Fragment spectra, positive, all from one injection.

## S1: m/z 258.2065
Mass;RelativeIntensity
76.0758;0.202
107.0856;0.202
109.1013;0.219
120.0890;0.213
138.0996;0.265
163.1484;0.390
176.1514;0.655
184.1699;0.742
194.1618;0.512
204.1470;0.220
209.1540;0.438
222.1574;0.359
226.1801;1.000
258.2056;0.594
Best ion formula, uncertain: C14H28NO3+. Elutes at 1196 s.
Annotated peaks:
258.2056 = C14H28NO3+ precursor
226.1801 = C13H24NO2+ loss of CH4O
209.1540 = C13H21O2+ loss of CH7NO
184.1699 = C11H22NO+ loss of C3H6O2
163.1484 = C12H19+ loss of C2H9NO3
109.1013 = C8H13+
107.0856 = C8H11+
76.0758 = C3H10NO+

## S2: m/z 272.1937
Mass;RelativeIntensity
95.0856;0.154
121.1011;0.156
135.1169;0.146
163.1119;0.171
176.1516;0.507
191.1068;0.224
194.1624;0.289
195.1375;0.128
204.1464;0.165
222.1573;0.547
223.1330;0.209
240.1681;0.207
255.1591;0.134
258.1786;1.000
Best ion formula, uncertain: C15H27O4+. The selected precursor is its M+1 isotope peak. Elutes at 1198 s.

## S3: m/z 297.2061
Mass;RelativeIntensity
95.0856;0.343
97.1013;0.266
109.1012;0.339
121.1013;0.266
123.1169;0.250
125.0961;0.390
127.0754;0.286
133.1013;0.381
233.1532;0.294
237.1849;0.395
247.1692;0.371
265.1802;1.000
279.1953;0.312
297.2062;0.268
Composition C17H29O4+; not identified further. A better scan would help confirm this. Elutes at 1200 s.
Annotated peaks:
297.2062 = C17H29O4+ precursor
279.1953 = C17H27O3+ loss of H2O
265.1802 = C16H25O3+ loss of CH4O
247.1692 = C16H23O2+ loss of CH6O2
237.1849 = C15H25O2+ loss of C2H4O2
233.1532 = C15H21O2+ loss of C2H8O2
133.1013 = C10H13+
127.0754 = C7H11O2+
125.0961 = C8H13O+
123.1169 = C9H15+
121.1013 = C9H13+
109.1012 = C8H13+
97.1013 = C7H13+
95.0856 = C7H11+

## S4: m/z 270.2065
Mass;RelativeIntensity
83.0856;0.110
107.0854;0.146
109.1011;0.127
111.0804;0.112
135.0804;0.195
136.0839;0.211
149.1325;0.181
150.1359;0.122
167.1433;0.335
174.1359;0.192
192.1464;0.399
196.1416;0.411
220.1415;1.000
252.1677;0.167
Ion C15H28NO3+, likely [M+NH4]+ of C15H24O3; structure open. Some main peaks are unassigned, so the spectrum may be mixed. Elutes at 1201 s.

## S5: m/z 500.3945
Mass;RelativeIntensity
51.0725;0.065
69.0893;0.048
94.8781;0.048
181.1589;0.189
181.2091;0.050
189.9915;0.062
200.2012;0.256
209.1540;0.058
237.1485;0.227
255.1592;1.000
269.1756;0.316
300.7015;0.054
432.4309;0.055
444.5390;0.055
Candidate ion formulas, none certain: C28H54NO6+ 0.81. Under C28H54NO6+: assigned ions: 269.1756 C15H25O4+, 255.1592 C14H23O4+, 237.1485 C14H21O3+, 209.1540 C13H21O2+, 200.2012 C12H26NO+, 181.1589 C12H21O+. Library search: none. Elutes at 1212 s.

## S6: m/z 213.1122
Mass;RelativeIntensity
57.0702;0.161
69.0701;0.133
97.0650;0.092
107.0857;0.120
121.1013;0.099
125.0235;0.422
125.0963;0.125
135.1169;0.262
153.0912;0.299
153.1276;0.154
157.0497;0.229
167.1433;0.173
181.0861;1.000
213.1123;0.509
Ion C11H17O4+, likely [M+H]+ of C11H16O4; structure open. Elutes at 1225 s.
Annotated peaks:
213.1123 = C11H17O4+ precursor
181.0861 = C10H13O3+ loss of CH4O
157.0497 = C7H9O4+ loss of C4H8
153.0912 = C9H13O2+ loss of C2H4O2
135.1169 = C10H15+ loss of CH2O4
125.0963 = C8H13O+ loss of C3H4O3
125.0235 = C6H5O3+ loss of C5H12O
121.1013 = C9H13+ loss of C2H4O4
107.0857 = C8H11+
97.0650 = C6H9O+
69.0701 = C5H9+
57.0702 = C4H9+

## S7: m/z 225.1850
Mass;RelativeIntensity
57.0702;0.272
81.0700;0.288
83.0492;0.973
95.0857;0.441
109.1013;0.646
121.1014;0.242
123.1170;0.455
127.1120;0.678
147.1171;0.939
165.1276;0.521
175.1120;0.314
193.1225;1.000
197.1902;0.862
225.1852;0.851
Composition C14H25O2+; not identified further. Elutes at 1227 s.
Annotated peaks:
225.1852 = C14H25O2+ precursor
197.1902 = C13H25O+ loss of CO
165.1276 = C11H17O+ loss of C3H8O
147.1171 = C11H15+ loss of C3H10O2
127.1120 = C8H15O+ loss of C6H10O
123.1170 = C9H15+
121.1014 = C9H13+
109.1013 = C8H13+
95.0857 = C7H11+
83.0492 = C5H7O+
81.0700 = C6H9+
57.0702 = C4H9+

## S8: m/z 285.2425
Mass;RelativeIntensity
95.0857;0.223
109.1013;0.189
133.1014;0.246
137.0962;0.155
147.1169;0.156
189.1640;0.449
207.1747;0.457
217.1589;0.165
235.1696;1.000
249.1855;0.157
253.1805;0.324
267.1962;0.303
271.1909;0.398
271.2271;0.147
Best ion formula, uncertain: C17H33O3+. Elutes at 1237 s.
Annotated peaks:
271.2271 = C16H31O3+ loss of CH2
207.1747 = C14H23O+ loss of C3H10O2
189.1640 = C14H21+ loss of C3H12O3
147.1169 = C11H15+
137.0962 = C9H13O+
133.1014 = C10H13+
109.1013 = C8H13+
95.0857 = C7H11+

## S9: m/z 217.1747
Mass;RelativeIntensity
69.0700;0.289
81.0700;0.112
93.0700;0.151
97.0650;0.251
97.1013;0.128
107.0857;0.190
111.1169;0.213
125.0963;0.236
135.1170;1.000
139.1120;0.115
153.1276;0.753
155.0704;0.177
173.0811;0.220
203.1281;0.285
By mass alone: 111.1169 C8H15+, 97.1013 C7H13+, 69.0700 C5H9+. No formula scored well. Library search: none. Elutes at 1238 s.

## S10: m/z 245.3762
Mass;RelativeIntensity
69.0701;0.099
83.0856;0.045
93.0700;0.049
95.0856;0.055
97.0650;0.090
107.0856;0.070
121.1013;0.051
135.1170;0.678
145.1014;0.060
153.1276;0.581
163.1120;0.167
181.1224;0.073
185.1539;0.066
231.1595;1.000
No formula scored well. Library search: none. Elutes at 1239 s.

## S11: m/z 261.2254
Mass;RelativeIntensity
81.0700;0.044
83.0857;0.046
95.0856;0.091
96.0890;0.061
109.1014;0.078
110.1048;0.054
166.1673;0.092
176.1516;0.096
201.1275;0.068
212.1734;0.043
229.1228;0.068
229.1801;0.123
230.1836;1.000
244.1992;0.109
Composition C14H30NO3+; not identified further. The selected precursor is its M+1 isotope peak. Elutes at 1246 s.

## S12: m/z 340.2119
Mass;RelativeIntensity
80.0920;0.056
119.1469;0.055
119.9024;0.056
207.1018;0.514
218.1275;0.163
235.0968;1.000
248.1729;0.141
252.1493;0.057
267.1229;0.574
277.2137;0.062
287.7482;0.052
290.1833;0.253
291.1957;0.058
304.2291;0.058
Candidate ion formulas, none certain: C18H30NO5+ 0.08. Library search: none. Elutes at 1258 s.

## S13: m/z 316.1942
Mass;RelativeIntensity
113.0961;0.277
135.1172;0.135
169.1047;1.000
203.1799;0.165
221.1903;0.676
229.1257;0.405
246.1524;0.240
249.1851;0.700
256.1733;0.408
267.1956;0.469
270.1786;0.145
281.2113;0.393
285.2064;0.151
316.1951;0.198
Best ion formula, uncertain: C16H30NO3S+. Elutes at 1263 s.
Annotated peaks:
316.1951 = C16H30NO3S+ precursor
267.1956 = C16H27O3+ loss of H3NS
256.1733 = C14H26NOS+ loss of C2H4O2
249.1851 = C16H25O2+ loss of H5NOS
246.1524 = C12H24NO2S+ loss of C4H6O
229.1257 = C12H21O2S+ loss of C4H9NO
221.1903 = C15H25O+ loss of CH5NO2S
203.1799 = C15H23+
169.1047 = C10H17S+
135.1172 = C10H15+
113.0961 = C7H13O+

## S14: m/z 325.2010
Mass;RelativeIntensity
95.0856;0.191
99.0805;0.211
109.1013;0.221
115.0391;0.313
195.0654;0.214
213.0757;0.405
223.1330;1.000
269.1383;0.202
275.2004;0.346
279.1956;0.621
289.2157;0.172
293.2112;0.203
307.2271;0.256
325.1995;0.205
Ion C18H29O5+, likely [M+H]+ of C18H28O5; structure open. Elutes at 1280 s.
Annotated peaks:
325.1995 = C18H29O5+ precursor
279.1956 = C17H27O3+ loss of CH2O2
269.1383 = C14H21O5+ loss of C4H8
223.1330 = C13H19O3+
213.0757 = C10H13O5+
195.0654 = C10H11O4+
115.0391 = C5H7O3+
109.1013 = C8H13+
99.0805 = C6H11O+
95.0856 = C7H11+

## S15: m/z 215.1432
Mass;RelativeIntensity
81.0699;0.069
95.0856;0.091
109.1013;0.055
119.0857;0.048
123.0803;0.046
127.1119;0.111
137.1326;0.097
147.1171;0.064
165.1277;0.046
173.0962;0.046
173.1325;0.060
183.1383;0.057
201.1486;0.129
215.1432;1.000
Composition C15H19O+; not identified further. Elutes at 1289 s.
Annotated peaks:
215.1432 = C15H19O+ precursor
173.1325 = C13H17+ loss of C2H2O
173.0962 = C12H13O+ loss of C3H6
165.1277 = C11H17O+ loss of C4H2
147.1171 = C11H15+ loss of C4H4O
127.1119 = C8H15O+ loss of C7H4
123.0803 = C8H11O+ loss of C7H8
119.0857 = C9H11+ loss of C6H8O
109.1013 = C8H13+
95.0856 = C7H11+
81.0699 = C6H9+

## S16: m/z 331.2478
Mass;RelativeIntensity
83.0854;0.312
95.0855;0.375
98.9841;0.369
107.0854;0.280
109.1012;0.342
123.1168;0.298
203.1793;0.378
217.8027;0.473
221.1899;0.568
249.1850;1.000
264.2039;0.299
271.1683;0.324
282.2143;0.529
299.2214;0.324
Best ion formula, uncertain: C18H35O5+. Elutes at 1303 s.
Annotated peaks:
299.2214 = C17H31O4+ loss of CH4O
249.1850 = C16H25O2+ loss of C2H10O3
221.1899 = C15H25O+
203.1793 = C15H23+
123.1168 = C9H15+
109.1012 = C8H13+
107.0854 = C8H11+
95.0855 = C7H11+
83.0854 = C6H11+

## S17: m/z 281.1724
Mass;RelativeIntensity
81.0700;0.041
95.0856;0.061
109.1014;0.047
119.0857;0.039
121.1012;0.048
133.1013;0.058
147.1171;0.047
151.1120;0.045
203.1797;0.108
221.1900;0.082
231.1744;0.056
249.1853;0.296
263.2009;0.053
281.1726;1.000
Ion C14H26NaO4+, likely [M+Na]+ of C14H26O4; structure open. Elutes at 1307 s.

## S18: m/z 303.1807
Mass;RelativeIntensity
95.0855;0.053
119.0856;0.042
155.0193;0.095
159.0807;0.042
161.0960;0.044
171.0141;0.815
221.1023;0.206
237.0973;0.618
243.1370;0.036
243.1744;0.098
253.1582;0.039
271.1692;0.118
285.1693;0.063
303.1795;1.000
By mass alone: 95.0855 C7H11+. No formula scored well. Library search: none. Elutes at 1327 s.

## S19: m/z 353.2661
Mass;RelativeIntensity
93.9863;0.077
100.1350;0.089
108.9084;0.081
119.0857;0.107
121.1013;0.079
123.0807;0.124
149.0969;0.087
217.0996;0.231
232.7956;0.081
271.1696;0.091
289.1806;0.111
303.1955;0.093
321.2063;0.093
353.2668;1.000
Composition C19H38NaO4+; not identified further. This ion alone may not settle the call. Elutes at 1331 s.

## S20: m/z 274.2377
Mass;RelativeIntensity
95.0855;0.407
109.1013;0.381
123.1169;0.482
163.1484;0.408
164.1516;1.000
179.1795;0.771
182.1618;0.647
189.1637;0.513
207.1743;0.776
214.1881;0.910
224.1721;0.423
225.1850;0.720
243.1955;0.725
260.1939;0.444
Ion C15H32NO3+, likely [M+NH4]+ of C15H28O3; structure open. Elutes at 1348 s.
Annotated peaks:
243.1955 = C14H27O3+ loss of CH5N
225.1850 = C14H25O2+ loss of CH7NO
207.1743 = C14H23O+ loss of CH9NO2
189.1637 = C14H21+ loss of CH11NO3
179.1795 = C13H23+ loss of C2H9NO3
163.1484 = C12H19+
123.1169 = C9H15+
109.1013 = C8H13+
95.0855 = C7H11+

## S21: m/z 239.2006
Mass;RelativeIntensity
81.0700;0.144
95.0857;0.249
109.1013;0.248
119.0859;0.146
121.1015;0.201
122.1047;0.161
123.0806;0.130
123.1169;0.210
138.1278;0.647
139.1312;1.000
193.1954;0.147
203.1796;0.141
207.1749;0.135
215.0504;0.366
Composition C15H27O2+; not identified further. Elutes at 1351 s.
Possible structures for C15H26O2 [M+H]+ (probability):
CC(C)=CCCC(C)C1C=CC(C)(O)C(O)C1 (10%)
Alismoxide, CC(C)C1=CC2C(CCC2(C)O)C(C)(O)CC1 (4%)
something else (86%)
Annotated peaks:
207.1749 = C14H23O+ loss of CH4O
203.1796 = C15H23+ loss of 2 H2O
193.1954 = C14H25+ loss of CH2O2
123.1169 = C9H15+
123.0806 = C8H11O+
121.1015 = C9H13+
119.0859 = C9H11+
109.1013 = C8H13+
95.0857 = C7H11+
81.0700 = C6H9+

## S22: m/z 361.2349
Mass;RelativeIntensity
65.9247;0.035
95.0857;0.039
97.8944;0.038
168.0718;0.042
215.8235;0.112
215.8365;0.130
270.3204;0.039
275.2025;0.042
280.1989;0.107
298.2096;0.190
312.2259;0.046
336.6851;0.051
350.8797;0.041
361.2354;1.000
Best ion formula, uncertain: C20H34NaO4+. This ion alone may not settle the call. Elutes at 1374 s.

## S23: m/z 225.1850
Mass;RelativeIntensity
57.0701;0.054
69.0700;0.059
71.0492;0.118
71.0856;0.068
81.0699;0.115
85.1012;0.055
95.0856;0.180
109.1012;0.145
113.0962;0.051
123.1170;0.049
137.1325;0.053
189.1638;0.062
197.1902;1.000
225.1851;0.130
[M+H-H2O]+ of C14H26O3; a weak lead is 5-oxotetradecanoic acid, CCCCCCCCCC(=O)CCCC(=O)O or something close to it. Likely class: Fatty Acyls. Elutes at 1381 s.
Possible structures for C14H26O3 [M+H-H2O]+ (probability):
5-oxotetradecanoic acid, CCCCCCCCCC(=O)CCCC(=O)O (37%)
something else (63%)
Annotated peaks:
225.1851 = C14H25O2+ precursor
197.1902 = C13H25O+ loss of CO
189.1638 = C14H21+ loss of 2 H2O
137.1325 = C10H17+ loss of C4H8O2
123.1170 = C9H15+
113.0962 = C7H13O+
109.1012 = C8H13+
95.0856 = C7H11+
85.1012 = C6H13+
81.0699 = C6H9+
71.0856 = C5H11+
71.0492 = C4H7O+
69.0700 = C5H9+
57.0701 = C4H9+

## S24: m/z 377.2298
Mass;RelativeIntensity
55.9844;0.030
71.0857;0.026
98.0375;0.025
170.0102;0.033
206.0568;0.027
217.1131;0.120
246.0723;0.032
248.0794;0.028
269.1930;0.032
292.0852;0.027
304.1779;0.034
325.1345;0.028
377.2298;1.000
Best ion formula, uncertain: C20H34NaO5+. This ion alone may not settle the call. Elutes at 1389 s.

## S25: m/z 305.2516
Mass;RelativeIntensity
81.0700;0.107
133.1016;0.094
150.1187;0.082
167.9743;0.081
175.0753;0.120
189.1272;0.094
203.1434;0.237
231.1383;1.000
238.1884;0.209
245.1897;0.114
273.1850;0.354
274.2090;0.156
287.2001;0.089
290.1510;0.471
Best ion formula, uncertain: C16H34NO4+. The selected precursor is its M+1 isotope peak. Elutes at 1391 s.

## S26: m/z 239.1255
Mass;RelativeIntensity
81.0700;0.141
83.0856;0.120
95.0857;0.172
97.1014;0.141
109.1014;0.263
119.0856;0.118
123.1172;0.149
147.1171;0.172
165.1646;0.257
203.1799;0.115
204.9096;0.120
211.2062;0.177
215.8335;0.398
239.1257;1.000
Composition C11H20NaO4+; not identified further. Likely class: Fatty Acyls. This ion alone may not settle the call. Elutes at 1396 s.
Annotated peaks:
239.1257 = C11H20NaO4+ precursor
147.1171 = C11H15+ loss of H5NaO4
123.1172 = C9H15+
119.0856 = C9H11+
109.1014 = C8H13+
97.1014 = C7H13+
95.0857 = C7H11+
83.0856 = C6H11+
81.0700 = C6H9+

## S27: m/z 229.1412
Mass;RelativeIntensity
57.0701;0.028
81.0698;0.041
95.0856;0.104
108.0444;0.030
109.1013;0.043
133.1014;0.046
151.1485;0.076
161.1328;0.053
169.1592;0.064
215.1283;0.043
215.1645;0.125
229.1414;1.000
By mass alone: 57.0701 C4H9+. No formula scored well. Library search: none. Elutes at 1399 s.

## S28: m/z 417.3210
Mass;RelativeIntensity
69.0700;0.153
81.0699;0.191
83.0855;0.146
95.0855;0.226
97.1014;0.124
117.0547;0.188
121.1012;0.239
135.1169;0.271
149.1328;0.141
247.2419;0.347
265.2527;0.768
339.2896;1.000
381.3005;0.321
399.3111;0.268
Best ion formula, uncertain: C23H45O6+. Elutes at 1404 s.
Annotated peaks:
399.3111 = C23H43O5+ loss of H2O
381.3005 = C23H41O4+ loss of 2 H2O
339.2896 = C21H39O3+ loss of C2H6O3
265.2527 = C18H33O+
149.1328 = C11H17+
135.1169 = C10H15+
121.1012 = C9H13+
117.0547 = C5H9O3+
97.1014 = C7H13+
95.0855 = C7H11+
83.0855 = C6H11+
81.0699 = C6H9+
69.0700 = C5H9+

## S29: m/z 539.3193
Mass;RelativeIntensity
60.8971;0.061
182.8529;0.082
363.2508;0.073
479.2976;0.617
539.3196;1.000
Best ion formula, uncertain: C27H48NaO9+. Elutes at 1434 s.
Annotated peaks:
539.3196 = C27H48NaO9+ precursor
479.2976 = C25H44NaO7+ loss of C2H4O2
363.2508 = C20H36NaO4+

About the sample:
Source given for the study: environmental samples
Method: laboratory 24
Extract: PPL solid-phase extraction
Material: algae extract 15% in marine DOM
Title: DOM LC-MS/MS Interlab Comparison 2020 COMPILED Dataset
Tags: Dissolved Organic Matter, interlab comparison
